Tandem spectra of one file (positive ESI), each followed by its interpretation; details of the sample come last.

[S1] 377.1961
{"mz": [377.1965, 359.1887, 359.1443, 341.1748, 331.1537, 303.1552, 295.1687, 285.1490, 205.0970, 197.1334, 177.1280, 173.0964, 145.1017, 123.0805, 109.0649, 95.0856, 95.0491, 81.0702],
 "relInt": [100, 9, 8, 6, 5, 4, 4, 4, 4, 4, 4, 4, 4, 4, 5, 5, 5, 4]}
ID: Likely formula C21H28O6 ([M+H]+, ion C21H29O6+). Confidence 0.81. Elutes at 5.6 min.
Peaks: 377.1965 precursor | 341.1748 C21H25O4+ (loss of 2 H2O) | 331.1537 C19H23O5+ (loss of C2H6O) | 295.1687 C20H23O2+ (loss of CH6O4) | 285.1490 C18H21O3+ (loss of C3H8O3) | 197.1334 C15H17+ | 177.1280 C12H17O+ | 173.0964 C12H13O+ | 145.1017 C11H13+ | 123.0805 C8H11O+ | 109.0649 C7H9O+ | 95.0856 C7H11+ | 95.0491 C6H7O+ | 81.0702 C6H9+

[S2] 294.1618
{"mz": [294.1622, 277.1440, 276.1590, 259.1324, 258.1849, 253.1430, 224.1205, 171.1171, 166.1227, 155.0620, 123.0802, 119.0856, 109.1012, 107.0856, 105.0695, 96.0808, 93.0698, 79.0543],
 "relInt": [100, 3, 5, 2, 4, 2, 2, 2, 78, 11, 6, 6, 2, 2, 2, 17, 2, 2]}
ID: Small ions: 166.1227 C10H16NO+, 123.0802 C8H11O+, 119.0856 C9H11+, 96.0808 C6H10N+. Tentative formulas, best first: C17H25ClNO+ 0.32. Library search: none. Elutes at 5.9 min.

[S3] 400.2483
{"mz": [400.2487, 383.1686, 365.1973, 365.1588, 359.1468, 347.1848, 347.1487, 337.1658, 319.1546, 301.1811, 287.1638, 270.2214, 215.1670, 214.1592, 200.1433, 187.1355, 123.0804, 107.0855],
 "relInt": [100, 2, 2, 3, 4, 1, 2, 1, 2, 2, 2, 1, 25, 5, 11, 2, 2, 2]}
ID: Best ion formula, uncertain: C24H34NO4+. Confidence 0.65. Elutes at 5.8 min.
Peaks: 400.2487 precursor | 287.1638 C18H23O3+ | 270.2214 C19H28N+ | 215.1670 C15H21N+• | 214.1592 C15H20N+ | 200.1433 C14H18N+ | 123.0804 C8H11O+ | 107.0855 C8H11+

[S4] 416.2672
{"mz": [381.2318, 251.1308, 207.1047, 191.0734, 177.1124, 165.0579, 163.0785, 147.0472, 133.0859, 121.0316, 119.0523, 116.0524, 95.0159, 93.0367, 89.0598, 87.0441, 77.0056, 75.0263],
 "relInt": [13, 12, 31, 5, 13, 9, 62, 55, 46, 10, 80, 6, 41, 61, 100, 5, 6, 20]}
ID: Small ions: 133.0859 C6H13O3+, 89.0598 C4H9O2+. Formula: undetermined. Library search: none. Elutes at 5.7 min.

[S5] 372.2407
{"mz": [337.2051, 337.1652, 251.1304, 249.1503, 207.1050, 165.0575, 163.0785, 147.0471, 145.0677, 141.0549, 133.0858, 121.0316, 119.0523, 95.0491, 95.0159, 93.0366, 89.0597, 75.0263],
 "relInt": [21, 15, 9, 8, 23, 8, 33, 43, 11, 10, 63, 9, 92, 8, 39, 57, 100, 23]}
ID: Small ions: 141.0549 C7H9O3+, 133.0858 C6H13O3+, 95.0491 C6H7O+, 89.0597 C4H9O2+. Formula: undetermined. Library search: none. Elutes at 5.6 min.

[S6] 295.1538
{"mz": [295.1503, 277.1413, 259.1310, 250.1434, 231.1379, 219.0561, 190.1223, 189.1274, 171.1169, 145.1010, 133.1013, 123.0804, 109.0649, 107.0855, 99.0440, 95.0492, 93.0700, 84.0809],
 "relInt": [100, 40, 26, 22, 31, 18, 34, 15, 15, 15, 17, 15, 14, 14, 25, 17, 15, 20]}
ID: Losses from the precursor: CH2O2 + H2O to 231.1379, C6H10O5 to 133.1013. Small ions: 171.1169 C13H15+, 145.1010 C11H13+, 133.1013 C10H13+, 123.0804 C8H11O+, 109.0649 C7H9O+, 107.0855 C8H11+, 99.0440 C5H7O2+, 95.0492 C6H7O+, 93.0700 C7H9+, 84.0809 C5H10N+. Formula: undetermined. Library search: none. Elutes at 5.5 min.

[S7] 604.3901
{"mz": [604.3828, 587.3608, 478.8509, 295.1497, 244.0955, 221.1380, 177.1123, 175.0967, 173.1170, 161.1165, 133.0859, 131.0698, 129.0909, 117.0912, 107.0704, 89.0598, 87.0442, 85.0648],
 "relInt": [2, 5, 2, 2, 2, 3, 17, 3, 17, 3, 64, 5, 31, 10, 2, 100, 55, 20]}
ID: [M+NH4]+ of C27H54O13; best candidate, uncertain: C=CCOCCOCCOCCOCCOCCOCCOCCOCCOCCOCCOCCOCCO. Likely class: Organooxygen compounds. Confidence 0.56. Elutes at 5.9 min.
Peaks: 177.1123 C8H17O4+ | 173.1170 C9H17O3+ | 133.0859 C6H13O3+ | 131.0698 C6H11O3+ | 129.0909 C7H13O2+ | 117.0912 C6H13O2+ | 89.0598 C4H9O2+ | 87.0442 C4H7O2+ | 85.0648 C5H9O+
Candidates for C27H54O13 [M+NH4]+, with the chance of each: C=CCOCCOCCOCCOCCOCCOCCOCCOCCOCCOCCOCCOCCO: 56% | other: 44%

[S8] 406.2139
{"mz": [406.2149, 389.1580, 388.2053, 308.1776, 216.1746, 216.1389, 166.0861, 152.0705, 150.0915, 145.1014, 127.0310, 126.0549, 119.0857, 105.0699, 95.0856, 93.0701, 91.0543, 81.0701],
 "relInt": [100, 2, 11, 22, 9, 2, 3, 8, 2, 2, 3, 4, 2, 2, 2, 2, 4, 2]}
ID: [M+H]+ of C23H32ClNO3; a weak lead is halichlorine, CC1C=CC(O)C=C(Cl)CCOC(=O)C2=CCC3CCCC4(CCCC14)N3C2 or something close to it. Confidence 0.51. Elutes at 6.1 min.
Peaks: 406.2149 precursor | 308.1776 C18H27ClNO+ (loss of C5H6O2) | 216.1746 C15H22N+ | 216.1389 C14H18NO+ | 166.0861 C9H12NO2+ | 152.0705 C8H10NO2+ | 150.0915 C9H12NO+ | 145.1014 C11H13+ | 127.0310 C7H8Cl+ | 126.0549 C6H8NO2+ | 119.0857 C9H11+ | 105.0699 C8H9+ | 95.0856 C7H11+ | 93.0701 C7H9+ | 91.0543 C7H7+ | 81.0701 C6H9+
Candidates for C23H32ClNO3 [M+H]+, with the chance of each: halichlorine, CC1C=CC(O)C=C(Cl)CCOC(=O)C2=CCC3CCCC4(CCCC14)N3C2: 27% | other: 73%

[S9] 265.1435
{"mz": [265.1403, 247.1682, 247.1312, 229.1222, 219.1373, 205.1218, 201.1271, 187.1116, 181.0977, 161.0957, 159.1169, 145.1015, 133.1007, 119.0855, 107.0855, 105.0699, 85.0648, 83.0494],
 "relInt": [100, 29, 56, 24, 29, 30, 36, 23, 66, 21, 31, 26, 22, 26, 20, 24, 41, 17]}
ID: Losses from the precursor: CH2O2 to 219.1373, C2H4O2 to 205.1218, CH2O2 + H2O to 201.1271, C6H10O4 to 119.0855. Small ions: 161.0957 C11H13O+, 159.1169 C12H15+, 145.1015 C11H13+, 119.0855 C9H11+, 107.0855 C8H11+, 105.0699 C8H9+, 85.0648 C5H9O+, 83.0494 C5H7O+. Formula: undetermined. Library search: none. Elutes at 5.7 min.

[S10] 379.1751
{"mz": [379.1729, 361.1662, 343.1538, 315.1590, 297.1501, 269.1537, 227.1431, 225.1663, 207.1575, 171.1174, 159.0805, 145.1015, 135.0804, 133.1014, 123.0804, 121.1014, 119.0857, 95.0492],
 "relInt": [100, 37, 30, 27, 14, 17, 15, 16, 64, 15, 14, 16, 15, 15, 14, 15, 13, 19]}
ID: Losses from the precursor: 2 H2O to 343.1538, CH2O2 + H2O to 315.1590. Small ions: 171.1174 C13H15+, 145.1015 C11H13+, 135.0804 C9H11O+, 133.1014 C10H13+, 123.0804 C8H11O+, 121.1014 C9H13+, 119.0857 C9H11+, 95.0492 C6H7O+. Formula: undetermined. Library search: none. Elutes at 5.7 min.

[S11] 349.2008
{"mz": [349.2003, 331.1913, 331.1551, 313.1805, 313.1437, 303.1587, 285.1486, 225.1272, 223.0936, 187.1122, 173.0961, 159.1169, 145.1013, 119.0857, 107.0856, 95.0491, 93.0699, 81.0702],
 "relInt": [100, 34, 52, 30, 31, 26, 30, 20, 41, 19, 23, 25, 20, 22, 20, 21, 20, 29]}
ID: Likely formula C20H28O5 ([M+H]+, ion C20H29O5+). Confidence 0.71. Elutes at 6.0 min.
Peaks: 349.2003 precursor | 331.1913 C20H27O4+ (loss of H2O) | 313.1805 C20H25O3+ (loss of 2 H2O) | 303.1587 C18H23O4+ (loss of C2H6O) | 285.1486 C18H21O3+ (loss of C2H8O2) | 187.1122 C13H15O+ | 173.0961 C12H13O+ | 159.1169 C12H15+ | 145.1013 C11H13+ | 119.0857 C9H11+ | 107.0856 C8H11+ | 95.0491 C6H7O+ | 93.0699 C7H9+ | 81.0702 C6H9+

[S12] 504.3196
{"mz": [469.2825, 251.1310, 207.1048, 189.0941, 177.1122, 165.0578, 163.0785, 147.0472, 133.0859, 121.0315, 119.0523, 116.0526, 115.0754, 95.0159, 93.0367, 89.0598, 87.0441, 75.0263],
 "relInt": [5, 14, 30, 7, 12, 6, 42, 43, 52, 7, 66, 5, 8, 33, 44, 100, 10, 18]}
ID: Small ions: 133.0859 C6H13O3+, 115.0754 C6H11O2+, 89.0598 C4H9O2+, 87.0441 C4H7O2+. Formula: undetermined. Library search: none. Elutes at 6.0 min.

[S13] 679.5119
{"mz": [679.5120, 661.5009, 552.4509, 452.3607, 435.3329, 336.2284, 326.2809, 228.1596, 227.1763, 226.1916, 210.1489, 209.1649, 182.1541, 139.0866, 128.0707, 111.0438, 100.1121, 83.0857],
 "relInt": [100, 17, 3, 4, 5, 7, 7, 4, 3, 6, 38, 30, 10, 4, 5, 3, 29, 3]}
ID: [M+H]+ of C36H66N6O6; a weak lead is O=C1CCCCC(=O)NCCCCCCNC(=O)CCCCC(=O)NCCCCCCNC(=O)CCCCC(=O)NCCCCCCN1 or something close to it. Likely class: Lactams. Confidence 0.51. Elutes at 5.5 min.
Peaks: 679.5120 precursor | 661.5009 C36H65N6O5+ (loss of H2O) | 452.3607 C24H46N5O3+ | 435.3329 C24H43N4O3+ | 336.2284 C18H30N3O3+ | 326.2809 C18H36N3O2+ | 228.1596 C12H22NO3+ | 227.1763 C12H23N2O2+ | 226.1916 C12H24N3O+ | 210.1489 C12H20NO2+ | 209.1649 C12H21N2O+ | 182.1541 C11H20NO+ | 139.0866 C7H11N2O+ | 128.0707 C6H10NO2+ | 111.0438 C6H7O2+ | 100.1121 C6H14N+ | 83.0857 C6H11+
Candidates for C36H66N6O6 [M+H]+, with the chance of each: O=C1CCCCC(=O)NCCCCCCNC(=O)CCCCC(=O)NCCCCCCNC(=O)CCCCC(=O)NCCCCCCN1: 35% | other: 65%

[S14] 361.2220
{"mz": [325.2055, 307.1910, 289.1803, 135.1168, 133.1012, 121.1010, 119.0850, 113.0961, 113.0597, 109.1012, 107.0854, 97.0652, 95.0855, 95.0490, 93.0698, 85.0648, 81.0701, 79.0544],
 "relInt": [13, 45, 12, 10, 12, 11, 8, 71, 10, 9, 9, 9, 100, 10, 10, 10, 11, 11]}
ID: Likely formula C18H32O7 ([M+H]+, ion C18H33O7+). Confidence 0.85. Elutes at 5.9 min.
Peaks: 307.1910 C18H27O4+ (loss of 3 H2O) | 289.1803 C18H25O3+ (loss of H8O4) | 135.1168 C10H15+ | 133.1012 C10H13+ | 121.1010 C9H13+ | 119.0850 C9H11+ | 113.0961 C7H13O+ | 113.0597 C6H9O2+ | 109.1012 C8H13+ | 107.0854 C8H11+ | 97.0652 C6H9O+ | 95.0855 C7H11+ | 95.0490 C6H7O+ | 93.0698 C7H9+ | 85.0648 C5H9O+ | 81.0701 C6H9+ | 79.0544 C6H7+

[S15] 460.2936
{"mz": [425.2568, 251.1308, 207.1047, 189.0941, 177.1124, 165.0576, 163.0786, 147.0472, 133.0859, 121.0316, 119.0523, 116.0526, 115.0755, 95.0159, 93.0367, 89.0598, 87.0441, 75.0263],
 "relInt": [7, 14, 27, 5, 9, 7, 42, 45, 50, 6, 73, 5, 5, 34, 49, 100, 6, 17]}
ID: Small ions: 133.0859 C6H13O3+, 89.0598 C4H9O2+, 87.0441 C4H7O2+. Formula: undetermined. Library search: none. Elutes at 5.9 min.

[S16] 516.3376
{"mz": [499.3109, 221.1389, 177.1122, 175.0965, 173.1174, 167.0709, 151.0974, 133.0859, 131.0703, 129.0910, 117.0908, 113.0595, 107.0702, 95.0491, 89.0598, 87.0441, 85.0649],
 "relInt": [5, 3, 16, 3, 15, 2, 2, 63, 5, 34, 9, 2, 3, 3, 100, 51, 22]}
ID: Best ion formula, uncertain: C23H50NO11+. Confidence 0.67. Elutes at 5.6 min.
Peaks: 499.3109 C23H47O11+ (loss of NH3) | 177.1122 C8H17O4+ | 173.1174 C9H17O3+ | 133.0859 C6H13O3+ | 131.0703 C6H11O3+ | 129.0910 C7H13O2+ | 117.0908 C6H13O2+ | 89.0598 C4H9O2+ | 87.0441 C4H7O2+ | 85.0649 C5H9O+
Candidates for C23H46O11 [M+NH4]+, with the chance of each: C=CCOCCOCCOCCOCCOCCOCCOCCOCCOCCOCCO: 15% | C=C(C)OCCOCCOCCOCCOCCOCCOCCOCCOCCOCCO (in silico): 7% | other: 78%

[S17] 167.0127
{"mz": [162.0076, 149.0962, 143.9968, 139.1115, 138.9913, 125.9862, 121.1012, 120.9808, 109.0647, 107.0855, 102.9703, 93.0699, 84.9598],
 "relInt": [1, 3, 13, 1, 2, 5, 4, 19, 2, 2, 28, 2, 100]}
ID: Likely inorganic or metal-containing ion. Confidence 0.80. Elutes at 5.9 min.

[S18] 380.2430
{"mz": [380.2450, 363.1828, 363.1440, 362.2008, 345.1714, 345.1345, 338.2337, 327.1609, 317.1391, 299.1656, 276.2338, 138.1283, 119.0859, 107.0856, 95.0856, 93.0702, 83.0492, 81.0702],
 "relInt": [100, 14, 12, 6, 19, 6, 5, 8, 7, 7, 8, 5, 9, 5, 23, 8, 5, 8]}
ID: Likely formula C21H33NO5 ([M+H]+, ion C21H34NO5+). Elutes at 5.8 min.

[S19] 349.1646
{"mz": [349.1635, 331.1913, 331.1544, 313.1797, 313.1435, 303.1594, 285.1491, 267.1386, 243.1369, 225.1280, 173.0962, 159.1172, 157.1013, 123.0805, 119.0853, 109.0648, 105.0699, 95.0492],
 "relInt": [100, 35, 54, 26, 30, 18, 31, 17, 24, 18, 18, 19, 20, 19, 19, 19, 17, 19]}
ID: Likely formula C19H24O6 ([M+H]+, ion C19H25O6+). Confidence 0.84. Elutes at 5.6 min.
Peaks: 349.1635 precursor | 331.1544 C19H23O5+ (loss of H2O) | 313.1435 C19H21O4+ (loss of 2 H2O) | 303.1594 C18H23O4+ (loss of CH2O2) | 285.1491 C18H21O3+ (loss of CH2O2 + H2O) | 267.1386 C18H19O2+ (loss of CH6O4) | 225.1280 C16H17O+ | 173.0962 C12H13O+ | 159.1172 C12H15+ | 157.1013 C12H13+ | 123.0805 C8H11O+ | 119.0853 C9H11+ | 109.0648 C7H9O+ | 105.0699 C8H9+ | 95.0492 C6H7O+

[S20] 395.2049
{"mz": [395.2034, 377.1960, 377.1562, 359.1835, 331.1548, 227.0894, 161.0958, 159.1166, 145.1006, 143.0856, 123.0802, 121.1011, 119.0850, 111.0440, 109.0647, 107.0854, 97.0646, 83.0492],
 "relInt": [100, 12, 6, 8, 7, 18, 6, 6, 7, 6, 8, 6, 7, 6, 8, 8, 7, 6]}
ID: Losses from the precursor: 2 H2O to 359.1835. Small ions: 161.0958 C11H13O+, 159.1166 C12H15+, 143.0856 C11H11+, 123.0802 C8H11O+, 121.1011 C9H13+, 111.0440 C6H7O2+, 109.0647 C7H9O+, 107.0854 C8H11+, 97.0646 C6H9O+, 83.0492 C5H7O+. Formula: undetermined. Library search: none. Elutes at 5.7 min.

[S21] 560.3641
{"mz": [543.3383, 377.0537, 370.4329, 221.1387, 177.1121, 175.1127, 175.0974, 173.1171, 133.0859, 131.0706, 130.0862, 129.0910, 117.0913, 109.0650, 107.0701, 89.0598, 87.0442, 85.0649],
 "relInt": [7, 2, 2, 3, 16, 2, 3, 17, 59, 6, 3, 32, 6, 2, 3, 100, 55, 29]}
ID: [M+NH4]+ of C25H50O12; best candidate, uncertain: C=CCOCCOCCOCCOCCOCCOCCOCCOCCOCCOCCOCCO. Likely class: Organooxygen compounds. Confidence 0.62. Elutes at 5.8 min.
Peaks: 543.3383 C25H51O12+ (loss of NH3) | 177.1121 C8H17O4+ | 173.1171 C9H17O3+ | 133.0859 C6H13O3+ | 131.0706 C6H11O3+ | 129.0910 C7H13O2+ | 117.0913 C6H13O2+ | 89.0598 C4H9O2+ | 87.0442 C4H7O2+ | 85.0649 C5H9O+
Candidates for C25H50O12 [M+NH4]+, with the chance of each: C=CCOCCOCCOCCOCCOCCOCCOCCOCCOCCOCCOCCO: 62% | other: 38%

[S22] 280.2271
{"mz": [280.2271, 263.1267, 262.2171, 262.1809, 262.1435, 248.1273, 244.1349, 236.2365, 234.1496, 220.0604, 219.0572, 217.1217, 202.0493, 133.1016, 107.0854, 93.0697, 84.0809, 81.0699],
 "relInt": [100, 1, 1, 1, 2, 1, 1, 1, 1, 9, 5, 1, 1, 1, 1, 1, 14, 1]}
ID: Best ion formula, uncertain: C17H30NO2+. Elutes at 5.6 min.

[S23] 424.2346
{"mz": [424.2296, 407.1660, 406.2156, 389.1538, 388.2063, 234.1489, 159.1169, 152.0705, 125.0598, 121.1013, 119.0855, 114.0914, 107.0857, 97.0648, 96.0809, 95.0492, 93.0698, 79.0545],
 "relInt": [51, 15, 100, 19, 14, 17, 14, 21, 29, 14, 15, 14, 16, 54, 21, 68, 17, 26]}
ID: Small ions: 159.1169 C12H15+, 152.0705 C8H10NO2+, 125.0598 C7H9O2+, 121.1013 C9H13+, 119.0855 C9H11+, 114.0914 C6H12NO+, 107.0857 C8H11+, 97.0648 C6H9O+, 96.0809 C6H10N+, 95.0492 C6H7O+, 93.0698 C7H9+, 79.0545 C6H7+. Formula: undetermined. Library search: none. Elutes at 5.8 min.

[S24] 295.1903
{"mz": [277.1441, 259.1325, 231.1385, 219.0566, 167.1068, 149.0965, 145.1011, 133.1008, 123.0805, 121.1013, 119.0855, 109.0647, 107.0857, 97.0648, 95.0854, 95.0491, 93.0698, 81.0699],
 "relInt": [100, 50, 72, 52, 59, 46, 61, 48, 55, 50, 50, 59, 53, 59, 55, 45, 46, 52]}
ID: Composition C17H27O4+; not identified further. Confidence 1.00. Elutes at 5.6 min.
Peaks: 231.1385 C15H19O2+ (loss of C2H8O2) | 167.1068 C10H15O2+ | 149.0965 C10H13O+ | 145.1011 C11H13+ | 133.1008 C10H13+ | 123.0805 C8H11O+ | 121.1013 C9H13+ | 119.0855 C9H11+ | 109.0647 C7H9O+ | 107.0857 C8H11+ | 97.0648 C6H9O+ | 95.0854 C7H11+ | 95.0491 C6H7O+ | 93.0698 C7H9+ | 81.0699 C6H9+

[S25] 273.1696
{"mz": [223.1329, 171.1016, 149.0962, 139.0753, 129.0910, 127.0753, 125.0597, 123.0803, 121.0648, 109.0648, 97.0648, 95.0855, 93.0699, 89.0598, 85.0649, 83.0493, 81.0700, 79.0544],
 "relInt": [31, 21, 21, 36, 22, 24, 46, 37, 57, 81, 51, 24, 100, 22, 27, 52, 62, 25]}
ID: Likely formula C14H24O5 ([M+H]+, ion C14H25O5+). Confidence 0.86. Elutes at 5.9 min.
Peaks: 223.1329 C13H19O3+ (loss of CH6O2) | 171.1016 C9H15O3+ | 149.0962 C10H13O+ | 139.0753 C8H11O2+ | 129.0910 C7H13O2+ | 127.0753 C7H11O2+ | 125.0597 C7H9O2+ | 123.0803 C8H11O+ | 121.0648 C8H9O+ | 109.0648 C7H9O+ | 97.0648 C6H9O+ | 95.0855 C7H11+ | 93.0699 C7H9+ | 89.0598 C4H9O2+ | 85.0649 C5H9O+ | 83.0493 C5H7O+ | 81.0700 C6H9+ | 79.0544 C6H7+

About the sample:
Source given for the study: environmental samples
Instrument: Q Exactive
Extract: solid phase extraction (PPL), methanol
Method: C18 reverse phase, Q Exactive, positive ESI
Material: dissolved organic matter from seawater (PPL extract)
Title: Lab ETNP 2017 and 2018
